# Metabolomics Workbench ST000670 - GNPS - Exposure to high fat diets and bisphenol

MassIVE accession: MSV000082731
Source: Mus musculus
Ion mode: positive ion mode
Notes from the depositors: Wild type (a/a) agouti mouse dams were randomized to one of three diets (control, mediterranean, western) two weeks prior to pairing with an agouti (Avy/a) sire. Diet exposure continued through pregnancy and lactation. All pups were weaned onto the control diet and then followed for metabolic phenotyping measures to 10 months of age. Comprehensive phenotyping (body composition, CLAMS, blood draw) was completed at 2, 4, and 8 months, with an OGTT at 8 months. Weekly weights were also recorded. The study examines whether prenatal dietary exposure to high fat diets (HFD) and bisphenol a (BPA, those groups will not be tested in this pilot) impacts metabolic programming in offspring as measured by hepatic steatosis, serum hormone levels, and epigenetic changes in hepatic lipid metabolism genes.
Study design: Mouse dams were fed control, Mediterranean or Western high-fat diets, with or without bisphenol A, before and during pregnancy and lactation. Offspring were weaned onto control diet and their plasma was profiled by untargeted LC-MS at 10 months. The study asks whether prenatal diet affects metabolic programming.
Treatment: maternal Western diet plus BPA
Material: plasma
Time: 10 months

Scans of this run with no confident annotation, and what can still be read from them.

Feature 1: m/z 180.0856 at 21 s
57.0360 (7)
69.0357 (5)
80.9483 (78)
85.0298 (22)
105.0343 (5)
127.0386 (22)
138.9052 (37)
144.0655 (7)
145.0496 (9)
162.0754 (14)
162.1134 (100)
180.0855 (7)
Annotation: Losses from the precursor: H2O to 162.0754.

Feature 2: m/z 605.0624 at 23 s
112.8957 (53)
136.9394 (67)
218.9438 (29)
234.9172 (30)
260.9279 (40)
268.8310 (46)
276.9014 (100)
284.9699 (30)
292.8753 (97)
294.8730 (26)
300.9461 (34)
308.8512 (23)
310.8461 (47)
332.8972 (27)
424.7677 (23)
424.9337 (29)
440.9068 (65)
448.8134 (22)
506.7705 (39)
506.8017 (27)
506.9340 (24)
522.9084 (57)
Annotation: Reads as inorganic or metal-containing ion. Estimated probability 0.80.

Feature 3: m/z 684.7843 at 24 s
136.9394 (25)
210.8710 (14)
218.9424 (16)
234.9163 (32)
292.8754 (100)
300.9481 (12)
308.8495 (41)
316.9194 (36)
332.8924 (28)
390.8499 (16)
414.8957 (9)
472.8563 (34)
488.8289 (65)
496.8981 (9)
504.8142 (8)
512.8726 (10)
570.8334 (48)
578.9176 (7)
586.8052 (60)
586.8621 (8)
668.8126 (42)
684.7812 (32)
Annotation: Reads as inorganic or metal-containing ion. Estimated probability 0.80.

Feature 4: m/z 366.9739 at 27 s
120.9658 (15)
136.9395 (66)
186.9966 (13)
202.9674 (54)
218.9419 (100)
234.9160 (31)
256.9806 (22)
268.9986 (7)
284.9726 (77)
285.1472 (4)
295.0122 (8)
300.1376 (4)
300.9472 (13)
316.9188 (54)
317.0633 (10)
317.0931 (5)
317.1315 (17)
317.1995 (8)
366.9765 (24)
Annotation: Reads as inorganic or metal-containing ion. Estimated probability 0.80.

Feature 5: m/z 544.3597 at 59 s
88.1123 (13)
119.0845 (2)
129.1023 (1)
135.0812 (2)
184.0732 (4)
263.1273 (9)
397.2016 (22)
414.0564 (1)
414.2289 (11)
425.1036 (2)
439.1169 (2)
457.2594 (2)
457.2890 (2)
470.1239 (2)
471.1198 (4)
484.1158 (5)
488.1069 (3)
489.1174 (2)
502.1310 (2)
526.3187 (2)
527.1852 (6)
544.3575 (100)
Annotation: Small ions: 135.0812 C9H11O+, 88.1123 C5H14N+.

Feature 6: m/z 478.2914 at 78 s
337.2736 (100) C21H37O3+
424.3404 (19)
478.2920 (65) precursor
Annotation: Ion formula probably C23H45NO7P+. Likely class: Glycerophospholipids. Estimated probability 0.80.

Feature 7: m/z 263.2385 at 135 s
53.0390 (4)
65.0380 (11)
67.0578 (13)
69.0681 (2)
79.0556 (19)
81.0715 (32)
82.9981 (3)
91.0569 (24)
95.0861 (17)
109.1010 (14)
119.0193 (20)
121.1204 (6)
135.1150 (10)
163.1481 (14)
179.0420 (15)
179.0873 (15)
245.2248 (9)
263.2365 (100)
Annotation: Composition C18H31O+; not identified further.

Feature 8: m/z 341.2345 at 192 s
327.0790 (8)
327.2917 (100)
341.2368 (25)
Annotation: Ion formula probably C19H33O5+. May be an in-source fragment. Much of the strong signal is not assigned to this ion.

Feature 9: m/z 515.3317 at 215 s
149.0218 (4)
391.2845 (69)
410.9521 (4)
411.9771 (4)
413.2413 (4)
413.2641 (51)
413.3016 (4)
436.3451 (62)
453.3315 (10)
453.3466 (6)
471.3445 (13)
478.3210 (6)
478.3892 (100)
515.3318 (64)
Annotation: Ion formula probably C29H48NaO6+. This scan alone may not settle the call.

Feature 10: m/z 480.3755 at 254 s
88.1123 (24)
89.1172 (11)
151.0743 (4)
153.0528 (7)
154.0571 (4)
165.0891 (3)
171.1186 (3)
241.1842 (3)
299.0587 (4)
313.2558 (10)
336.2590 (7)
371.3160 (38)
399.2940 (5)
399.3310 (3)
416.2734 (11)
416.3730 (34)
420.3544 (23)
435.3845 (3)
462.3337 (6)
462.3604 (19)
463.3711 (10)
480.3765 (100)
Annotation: Losses from the precursor: C2H4O2 to 420.3544. Small ions: 88.1123 C5H14N+.

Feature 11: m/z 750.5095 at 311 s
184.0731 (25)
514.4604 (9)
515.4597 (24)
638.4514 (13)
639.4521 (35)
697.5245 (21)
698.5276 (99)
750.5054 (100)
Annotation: Ion formula probably C42H73NO8P+.

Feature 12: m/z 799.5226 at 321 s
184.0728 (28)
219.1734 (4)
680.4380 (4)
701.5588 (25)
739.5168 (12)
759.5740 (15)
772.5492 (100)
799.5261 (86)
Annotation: Ion formula probably C42H76N2O10P+. Much of the strong signal is not assigned to this ion.

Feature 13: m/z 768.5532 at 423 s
341.3055 (11) C21H41O3+
627.5333 (100) C41H71O4+
768.5522 (59) precursor
Annotation: Ion formula probably C43H79NO8P+. Likely class: Glycerophospholipids. Estimated probability 0.90.

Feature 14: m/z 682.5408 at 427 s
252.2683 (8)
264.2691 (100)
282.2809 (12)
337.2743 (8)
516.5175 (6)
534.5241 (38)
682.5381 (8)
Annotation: Tentative formulas, best first: C43H72NO5+, score 0.77; C36H77NO8P+, score 0.17. If right, neutral C43H68O5, [M+NH4]+. Under C43H72NO5+: fragments: 534.5241 C35H68NO2+, 516.5175 C35H66NO+, 337.2743 C21H37O3+, 282.2809 C18H36NO+, 264.2691 C18H34N+, 252.2683 C17H34N+.

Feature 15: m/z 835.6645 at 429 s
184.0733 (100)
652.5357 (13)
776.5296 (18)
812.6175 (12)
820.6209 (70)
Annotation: Ion formula probably C49H92N2O6P+. This scan alone may not settle the call.

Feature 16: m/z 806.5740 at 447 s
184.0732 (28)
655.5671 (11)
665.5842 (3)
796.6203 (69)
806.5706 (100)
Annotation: Ion formula probably C46H81NO8P+.

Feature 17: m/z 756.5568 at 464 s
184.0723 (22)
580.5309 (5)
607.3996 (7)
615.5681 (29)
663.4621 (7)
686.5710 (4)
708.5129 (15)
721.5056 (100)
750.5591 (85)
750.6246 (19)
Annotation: Ion formula probably C42H79NO8P+.

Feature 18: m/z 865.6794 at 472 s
184.0732 (64) C5H15NO4P+
185.0768 (6)
790.6304 (16) C47H87N2O5P+•
840.6431 (6)
848.6521 (100) C50H91NO7P+
Annotation: Ion formula probably C50H94N2O7P+. Estimated probability 0.59.

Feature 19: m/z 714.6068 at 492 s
323.2791 (5)
339.2901 (37) C21H39O3+
341.2847 (6) C24H37O+
365.3047 (5) C23H41O3+
367.3204 (4) C23H43O3+
369.3492 (4)
415.3228 (13) C27H43O3+
629.5537 (22)
647.5565 (7)
664.5898 (12) C41H78NO5+
668.5960 (100) C44H78NO3+
669.5461 (5) C43H73O5+
679.5712 (8)
697.5748 (28) C45H77O5+
704.5674 (4)
704.5924 (8)
704.6608 (18)
704.6858 (5)
714.6020 (67) precursor
Annotation: Ion formula probably C45H80NO5+. Likely class: Glycerolipids. Estimated probability 0.88.

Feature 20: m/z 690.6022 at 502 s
250.2521 (12) C17H32N+
262.2542 (28) C18H32N+
317.2844 (6) C22H37O+
339.2897 (44) C21H39O3+
367.3235 (5)
369.3526 (15) C27H45+
391.3210 (27) C25H43O3+
393.3394 (6)
616.6049 (100) C41H78NO2+
634.5132 (20)
634.6102 (22) C41H80NO3+
655.5649 (43) C43H75O4+
673.5766 (45) C43H77O5+
690.6039 (86) precursor
Annotation: Ion formula probably C43H80NO5+. Likely class: Glycerolipids. Estimated probability 0.79.

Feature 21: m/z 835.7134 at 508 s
184.0728 (16) C9H12O4+•
264.2677 (21) C18H34N+
614.6182 (6)
632.6359 (29) C42H82NO2+
652.5984 (4)
671.6324 (30)
776.5902 (6)
794.6908 (68) C48H92NO7+
808.5884 (22)
812.6169 (100)
812.6937 (23)
Annotation: Ion formula probably C50H95N2O7+. This ion alone may not settle the call. Estimated probability 0.71.

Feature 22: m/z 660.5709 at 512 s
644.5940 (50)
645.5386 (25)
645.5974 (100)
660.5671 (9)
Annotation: Composition C40H79KNO3+; not identified further. This ion alone may not settle the call. Much of the strong signal is not assigned to this ion.
